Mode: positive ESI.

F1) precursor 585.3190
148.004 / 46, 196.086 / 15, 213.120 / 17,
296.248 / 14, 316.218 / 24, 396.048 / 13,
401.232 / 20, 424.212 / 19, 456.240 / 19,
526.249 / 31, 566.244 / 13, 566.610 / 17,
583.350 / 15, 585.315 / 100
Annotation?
Neutral losses: C3H9N to 526.249. tR 5.2 min.

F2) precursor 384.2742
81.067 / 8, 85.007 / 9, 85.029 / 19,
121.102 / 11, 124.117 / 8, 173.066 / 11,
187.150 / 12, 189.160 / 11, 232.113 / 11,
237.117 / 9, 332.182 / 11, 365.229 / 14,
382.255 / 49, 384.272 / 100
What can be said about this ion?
Ion formula probably C21H38NO5+. tR 5.3 min.

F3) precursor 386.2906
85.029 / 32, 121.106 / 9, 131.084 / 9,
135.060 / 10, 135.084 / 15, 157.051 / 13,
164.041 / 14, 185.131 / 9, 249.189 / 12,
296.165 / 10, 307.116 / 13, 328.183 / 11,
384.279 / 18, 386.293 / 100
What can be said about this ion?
The ion is C21H40NO5+. A better scan would help confirm this. tR 5.1 min.

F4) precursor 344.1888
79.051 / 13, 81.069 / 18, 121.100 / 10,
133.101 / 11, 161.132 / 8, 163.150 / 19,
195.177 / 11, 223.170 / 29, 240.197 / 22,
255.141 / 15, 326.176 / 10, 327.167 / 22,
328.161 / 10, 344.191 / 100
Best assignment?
Ion formula probably C17H30NO4S+. A better scan would help confirm this. tR 5.2 min.

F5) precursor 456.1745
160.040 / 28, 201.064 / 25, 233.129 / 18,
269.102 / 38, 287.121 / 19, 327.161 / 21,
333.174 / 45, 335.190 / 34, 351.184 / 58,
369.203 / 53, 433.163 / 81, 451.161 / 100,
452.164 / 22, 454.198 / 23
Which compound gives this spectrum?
Unknown. tR 5.1 min.

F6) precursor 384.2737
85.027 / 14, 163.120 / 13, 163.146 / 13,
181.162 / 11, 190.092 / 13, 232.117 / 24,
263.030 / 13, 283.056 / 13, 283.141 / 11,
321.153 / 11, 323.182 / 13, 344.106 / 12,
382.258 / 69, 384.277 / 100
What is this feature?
Ion formula probably C21H38NO5+. tR 5.3 min.

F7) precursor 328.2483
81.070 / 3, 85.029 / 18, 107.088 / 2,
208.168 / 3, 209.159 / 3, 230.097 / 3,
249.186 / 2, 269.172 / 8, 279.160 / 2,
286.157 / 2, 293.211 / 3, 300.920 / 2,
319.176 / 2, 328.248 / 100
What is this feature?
Tentatively the lipid CAR 11:1 (C18H33NO4, [M+H]+). tR 5.1 min.
Fragment ions: 81.070: C6H9+ | 85.029: C4H5O2+ | 208.168: C13H22NO+ | 249.186: C16H25O2+ (loss of C2H9NO2) | 269.172: C15H25O4+ (loss of C3H9N) | 293.211: C18H29O3+ (loss of H2O + NH3) | 328.248: C18H34NO4+ precursor

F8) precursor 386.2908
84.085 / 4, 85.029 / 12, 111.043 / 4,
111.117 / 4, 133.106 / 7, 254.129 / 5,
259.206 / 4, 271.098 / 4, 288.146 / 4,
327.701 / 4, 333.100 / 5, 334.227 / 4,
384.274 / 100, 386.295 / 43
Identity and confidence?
The ion is C21H40NO5+. A better scan would help confirm this. tR 5.2 min.

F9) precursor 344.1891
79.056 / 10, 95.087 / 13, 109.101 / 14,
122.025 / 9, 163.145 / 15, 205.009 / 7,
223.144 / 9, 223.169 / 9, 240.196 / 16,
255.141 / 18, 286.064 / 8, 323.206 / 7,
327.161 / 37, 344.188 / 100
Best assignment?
Ion formula probably C17H30NO4S+. A better scan would help confirm this. tR 5.2 min.
Fragment ions: 79.056: C6H7+ | 95.087: C7H11+ | 109.101: C8H13+ | 122.025: C6H4NO2+ | 223.169: C14H23O2+ | 240.196: C14H26NO2+ | 255.141: C14H23O2S+ (loss of C3H7NO2) | 327.161: C17H27O4S+ (loss of NH3) | 344.188: C17H30NO4S+ precursor

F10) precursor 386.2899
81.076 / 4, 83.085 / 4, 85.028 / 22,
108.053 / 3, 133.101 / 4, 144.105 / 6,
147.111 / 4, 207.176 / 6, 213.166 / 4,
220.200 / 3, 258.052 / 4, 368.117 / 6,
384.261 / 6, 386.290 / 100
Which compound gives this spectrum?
Ion formula probably C21H40NO5+. tR 5.2 min.

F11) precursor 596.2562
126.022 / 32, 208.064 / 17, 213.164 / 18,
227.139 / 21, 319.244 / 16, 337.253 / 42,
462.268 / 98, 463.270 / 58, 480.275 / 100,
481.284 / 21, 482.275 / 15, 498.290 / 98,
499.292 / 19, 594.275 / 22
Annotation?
[M+H]+ of C26H45NO10S2; a weak lead is 3-Sulfocholyltaurine, CC(CCC(=O)NCCS(=O)(=O)O)C1CCC2C3C(O)CC4CC(OS(=O)(=O)O)CCC4(C)C3CC(O)C12C or something close to it. tR 5.3 min.
Structure candidates for C26H45NO10S2 [M+H]+, most likely first: 3-Sulfocholyltaurine, CC(CCC(=O)NCCS(=O)(=O)O)C1CCC2C3C(O)CC4CC(OS(=O)(=O)O)CCC4(C)C3CC(O)C12C: 0.32 | CC(CCC(=O)NCCS(=O)(=O)O)C1CCC2C3C(OS(=O)(=O)O)CC4CC(O)CCC4(C)C3CC(O)C12C: 0.07 | CC(CCC(=O)NCCS(=O)(=O)O)C1CCC2C3C(OS(=O)(=O)O)C(O)C4CC(O)CCC4(C)C3CCC12C: 0.03 | other: 0.58
Fragment ions: 126.022: C2H8NO3S+ | 208.064: C7H14NO4S+ | 213.164: C16H21+ | 463.270: C23H43O7S+ | 498.290: C26H44NO6S+ (loss of H2O4S)

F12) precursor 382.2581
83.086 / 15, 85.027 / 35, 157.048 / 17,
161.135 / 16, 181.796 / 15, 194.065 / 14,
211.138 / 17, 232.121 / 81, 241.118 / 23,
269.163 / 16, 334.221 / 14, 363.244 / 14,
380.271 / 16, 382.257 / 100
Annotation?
Ion formula probably C21H36NO5+. A better scan would help confirm this. Some main peaks are unassigned, so the spectrum may be mixed. tR 5.2 min.

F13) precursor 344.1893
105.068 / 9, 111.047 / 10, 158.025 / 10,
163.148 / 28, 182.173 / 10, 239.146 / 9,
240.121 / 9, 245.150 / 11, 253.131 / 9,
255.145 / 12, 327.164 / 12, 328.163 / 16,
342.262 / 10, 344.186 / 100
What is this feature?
Ion formula probably C17H30NO4S+. A better scan would help confirm this. tR 5.3 min.

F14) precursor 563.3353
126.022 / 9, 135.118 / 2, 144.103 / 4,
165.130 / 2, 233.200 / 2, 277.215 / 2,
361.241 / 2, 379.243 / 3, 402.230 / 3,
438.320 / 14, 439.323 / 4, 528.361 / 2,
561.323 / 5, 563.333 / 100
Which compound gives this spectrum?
Ion formula probably C27H51N2O8S+. A better scan would help confirm this. tR 5.2 min.
Structure candidates for C27H50N2O8S [M+H]+, most likely first: C[N+](C)(C)CC(CC(=O)[O-])OC(=O)CCCCCCCC=CCCCCCCCC(=O)NCCS(=O)(=O)O (in silico): 0.11 | other: 0.89
Fragment ions: 126.022: C2H8NO3S+ | 135.118: C10H15+ | 144.103: C7H14NO2+ | 233.200: C15H25N2+ | 277.215: C18H29O2+ | 361.241: C19H37O4S+ | 379.243: C17H35N2O7+ | 402.230: C20H36NO5S+ | 563.333: C27H51N2O8S+ precursor

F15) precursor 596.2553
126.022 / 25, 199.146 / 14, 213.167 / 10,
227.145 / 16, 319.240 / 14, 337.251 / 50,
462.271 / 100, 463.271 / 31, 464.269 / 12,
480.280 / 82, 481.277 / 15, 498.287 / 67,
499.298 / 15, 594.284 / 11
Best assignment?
[M+H]+ of C26H45NO10S2; a weak lead is 3-Sulfocholyltaurine, CC(CCC(=O)NCCS(=O)(=O)O)C1CCC2C3C(O)CC4CC(OS(=O)(=O)O)CCC4(C)C3CC(O)C12C or something close to it. tR 5.3 min.
Structure candidates for C26H45NO10S2 [M+H]+, most likely first: 3-Sulfocholyltaurine, CC(CCC(=O)NCCS(=O)(=O)O)C1CCC2C3C(O)CC4CC(OS(=O)(=O)O)CCC4(C)C3CC(O)C12C: 0.32 | CC(CCC(=O)NCCS(=O)(=O)O)C1CCC2C3C(OS(=O)(=O)O)CC4CC(O)CCC4(C)C3CC(O)C12C: 0.07 | CC(CCC(=O)NCCS(=O)(=O)O)C1CCC2C3C(OS(=O)(=O)O)C(O)C4CC(O)CCC4(C)C3CCC12C: 0.03 | other: 0.58
Fragment ions: 126.022: C2H8NO3S+ | 199.146: C15H19+ | 213.167: C13H25S+ | 227.145: C13H23OS+ | 319.240: C24H31+ | 337.251: C24H33O+ | 463.271: C23H43O7S+ | 464.269: C22H42NO7S+ | 498.287: C26H44NO6S+ (loss of H2O4S)

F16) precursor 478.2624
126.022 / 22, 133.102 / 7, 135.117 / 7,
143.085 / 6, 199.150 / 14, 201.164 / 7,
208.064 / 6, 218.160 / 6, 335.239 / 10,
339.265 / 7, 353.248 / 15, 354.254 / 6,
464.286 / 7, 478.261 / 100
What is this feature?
The ion is C26H40NO5S+. Class: Steroids and steroid derivatives. A better scan would help confirm this. tR 5.3 min.
Fragment ions: 126.022: C2H8NO3S+ | 133.102: C10H13+ | 135.117: C10H15+ | 143.085: C11H11+ | 201.164: C15H21+ | 208.064: C7H14NO4S+ | 339.265: C24H35O+ | 478.261: C26H40NO5S+ precursor

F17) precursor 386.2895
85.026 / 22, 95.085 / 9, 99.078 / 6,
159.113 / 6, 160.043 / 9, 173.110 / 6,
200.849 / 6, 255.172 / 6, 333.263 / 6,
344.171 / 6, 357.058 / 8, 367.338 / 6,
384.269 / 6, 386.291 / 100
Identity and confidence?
The ion is C21H40NO5+. A better scan would help confirm this. tR 5.1 min.

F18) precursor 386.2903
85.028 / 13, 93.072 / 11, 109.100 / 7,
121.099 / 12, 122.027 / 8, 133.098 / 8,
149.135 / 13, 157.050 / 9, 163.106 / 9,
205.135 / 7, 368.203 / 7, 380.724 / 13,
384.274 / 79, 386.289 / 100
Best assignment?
Ion formula probably C21H40NO5+. tR 5.0 min.

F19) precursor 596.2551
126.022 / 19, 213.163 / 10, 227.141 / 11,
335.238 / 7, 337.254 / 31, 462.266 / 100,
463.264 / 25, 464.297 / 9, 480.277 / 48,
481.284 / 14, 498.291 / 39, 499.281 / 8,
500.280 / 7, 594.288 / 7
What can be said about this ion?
[M+H]+ of C26H45NO10S2; a weak lead is 3-Sulfocholyltaurine, CC(CCC(=O)NCCS(=O)(=O)O)C1CCC2C3C(O)CC4CC(OS(=O)(=O)O)CCC4(C)C3CC(O)C12C or something close to it. tR 5.3 min.
Structure candidates for C26H45NO10S2 [M+H]+, most likely first: 3-Sulfocholyltaurine, CC(CCC(=O)NCCS(=O)(=O)O)C1CCC2C3C(O)CC4CC(OS(=O)(=O)O)CCC4(C)C3CC(O)C12C: 0.32 | CC(CCC(=O)NCCS(=O)(=O)O)C1CCC2C3C(OS(=O)(=O)O)CC4CC(O)CCC4(C)C3CC(O)C12C: 0.07 | CC(CCC(=O)NCCS(=O)(=O)O)C1CCC2C3C(OS(=O)(=O)O)C(O)C4CC(O)CCC4(C)C3CCC12C: 0.03 | other: 0.58
Fragment ions: 126.022: C2H8NO3S+ | 213.163: C16H21+ | 227.141: C16H19O+ | 498.291: C26H44NO6S+ (loss of H2O4S)

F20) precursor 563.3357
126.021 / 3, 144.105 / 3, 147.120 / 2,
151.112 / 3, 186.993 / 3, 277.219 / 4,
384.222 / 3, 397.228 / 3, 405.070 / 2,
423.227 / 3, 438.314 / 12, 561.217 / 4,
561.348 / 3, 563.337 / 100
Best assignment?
Ion formula probably C27H51N2O8S+. A better scan would help confirm this. tR 5.2 min.
Structure candidates for C27H50N2O8S [M+H]+, most likely first: C[N+](C)(C)CC(CC(=O)[O-])OC(=O)CCCCCCCC=CCCCCCCCC(=O)NCCS(=O)(=O)O (in silico): 0.11 | other: 0.89
Fragment ions: 126.021: C2H8NO3S+ | 147.120: C8H19S+ | 151.112: C10H15O+ | 277.219: C15H33O2S+ | 384.222: C20H34NO4S+ | 563.337: C27H51N2O8S+ precursor

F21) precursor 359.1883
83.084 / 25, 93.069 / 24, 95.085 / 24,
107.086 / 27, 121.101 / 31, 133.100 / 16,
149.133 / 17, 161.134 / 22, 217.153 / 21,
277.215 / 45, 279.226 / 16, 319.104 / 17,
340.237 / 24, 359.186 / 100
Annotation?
Ion formula probably C21H27O5+. This spectrum alone may not be enough to confirm it. tR 5.0 min.

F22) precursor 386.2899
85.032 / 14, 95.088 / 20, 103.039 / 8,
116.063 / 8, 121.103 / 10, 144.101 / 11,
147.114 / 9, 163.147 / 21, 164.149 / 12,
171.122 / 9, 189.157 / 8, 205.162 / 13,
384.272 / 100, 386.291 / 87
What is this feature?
Ion formula probably C21H40NO5+. tR 5.0 min.

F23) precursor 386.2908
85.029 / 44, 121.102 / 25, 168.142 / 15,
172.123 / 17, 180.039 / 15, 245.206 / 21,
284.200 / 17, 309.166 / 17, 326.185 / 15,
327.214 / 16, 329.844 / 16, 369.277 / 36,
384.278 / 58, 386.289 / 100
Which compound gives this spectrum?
Ion formula probably C21H40NO5+. A better scan would help confirm this. tR 5.1 min.

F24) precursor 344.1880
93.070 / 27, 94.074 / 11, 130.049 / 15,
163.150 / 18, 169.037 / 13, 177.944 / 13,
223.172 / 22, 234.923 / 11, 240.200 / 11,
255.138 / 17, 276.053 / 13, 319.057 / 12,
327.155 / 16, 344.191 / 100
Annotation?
Ion formula probably C17H30NO4S+. A better scan would help confirm this. tR 5.3 min.

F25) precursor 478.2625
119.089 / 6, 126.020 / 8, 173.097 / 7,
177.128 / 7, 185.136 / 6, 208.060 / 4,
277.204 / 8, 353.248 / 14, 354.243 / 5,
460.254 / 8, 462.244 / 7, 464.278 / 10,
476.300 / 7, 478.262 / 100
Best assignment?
Ion formula probably C26H40NO5S+. A better scan would help confirm this. tR 5.3 min.
Fragment ions: 119.089: C6H15S+ | 126.020: C2H8NO3S+ | 173.097: C12H13O+ | 177.128: C12H17O+ | 185.136: C11H21S+ | 208.060: C10H10NO4+ | 460.254: C26H38NO4S+ (loss of H2O) | 478.262: C26H40NO5S+ precursor

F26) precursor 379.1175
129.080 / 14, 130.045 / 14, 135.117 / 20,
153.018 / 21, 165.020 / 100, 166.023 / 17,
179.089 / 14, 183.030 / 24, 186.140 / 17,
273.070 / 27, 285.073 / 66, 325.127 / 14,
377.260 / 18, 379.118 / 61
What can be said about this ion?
Ion formula probably C22H19O6+. A better scan would help confirm this. tR 5.3 min.

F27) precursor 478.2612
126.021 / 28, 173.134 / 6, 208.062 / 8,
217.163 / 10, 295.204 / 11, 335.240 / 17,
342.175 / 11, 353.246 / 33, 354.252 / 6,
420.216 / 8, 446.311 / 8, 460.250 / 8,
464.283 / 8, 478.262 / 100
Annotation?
Ion formula probably C26H40NO5S+. tR 5.3 min.
Fragment ions: 126.021: C2H8NO3S+ | 217.163: C12H25OS+ | 295.204: C21H27O+ | 342.175: C17H28NO4S+ | 353.246: C24H33O2+ | 420.216: C23H34NO4S+ (loss of C3H6O) | 460.250: C26H38NO4S+ (loss of H2O) | 478.262: C26H40NO5S+ precursor

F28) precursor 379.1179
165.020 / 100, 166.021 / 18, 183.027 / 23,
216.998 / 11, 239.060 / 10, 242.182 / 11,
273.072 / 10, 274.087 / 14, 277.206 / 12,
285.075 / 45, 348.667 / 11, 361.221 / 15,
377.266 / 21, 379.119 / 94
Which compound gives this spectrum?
Likely formula C22H18O6 ([M+H]+, ion C22H19O6+). A better scan would help confirm this. tR 5.3 min.
Structure candidates for C22H18O6 [M+H]+, most likely first: O=C1CC(c2ccc(O)cc2)Oc2c(Cc3ccc(O)cc3)c(O)cc(O)c21: 0.22 | Phelligrin A, O=C1CC(c2ccc(O)cc2)Oc2cc(O)c(Cc3ccccc3O)c(O)c21: 0.05 | other: 0.73
Fragment ions: 165.020: C8H5O4+ | 183.027: C8H7O5+ | 285.075: C16H13O5+ (loss of C6H6O) | 379.119: C22H19O6+ precursor

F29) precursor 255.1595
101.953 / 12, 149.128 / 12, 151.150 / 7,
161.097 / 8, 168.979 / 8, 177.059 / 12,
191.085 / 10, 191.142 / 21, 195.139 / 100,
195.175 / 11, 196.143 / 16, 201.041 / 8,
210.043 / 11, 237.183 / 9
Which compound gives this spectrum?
Ion formula probably C12H24NaO4+. A better scan would help confirm this. tR 5.2 min.
Fragment ions: 191.142: C11H20NaO+ (loss of CH2O2 + H2O) | 195.139: C12H19O2+ (loss of H5NaO2)

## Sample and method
Sample origin: Mus musculus
Mass spectrometer: maXis
Study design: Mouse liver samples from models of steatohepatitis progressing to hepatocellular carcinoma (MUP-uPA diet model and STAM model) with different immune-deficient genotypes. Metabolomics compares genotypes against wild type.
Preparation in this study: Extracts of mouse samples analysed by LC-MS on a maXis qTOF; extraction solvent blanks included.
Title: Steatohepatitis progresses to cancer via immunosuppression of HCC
Tags: HCC, NAFLD, NASH
